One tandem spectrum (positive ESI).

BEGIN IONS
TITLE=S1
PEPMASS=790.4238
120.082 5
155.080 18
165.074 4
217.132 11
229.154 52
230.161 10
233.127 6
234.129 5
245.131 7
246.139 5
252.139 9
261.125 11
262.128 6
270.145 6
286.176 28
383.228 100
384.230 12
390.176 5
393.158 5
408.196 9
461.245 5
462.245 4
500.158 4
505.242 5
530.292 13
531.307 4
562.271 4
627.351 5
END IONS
Tentative composition C41H56N7O9+. This scan alone may not settle the call. Elutes at 3.0 min.
Possible structures for C41H55N7O9 [M+H]+ (probability): CCC(C)C(NC(=O)C1CCCN1C(=O)CNC(=O)C1CCCN1C(=O)C(Cc1ccccc1)NC(=O)C1CCCN1C(=O)C(N)Cc1ccc(O)cc1)C(=O)O (0.36) | none of these (0.64)
Peak assignments: 120.082 C8H10N+ | 217.132 C13H17N2O+ | 229.154 C11H21N2O3+ | 230.161 C9H20N5O2+

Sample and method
Organism or sample type: Pseudomonas aeruginosa
Mass spectrometer: microTOF LC
Sample: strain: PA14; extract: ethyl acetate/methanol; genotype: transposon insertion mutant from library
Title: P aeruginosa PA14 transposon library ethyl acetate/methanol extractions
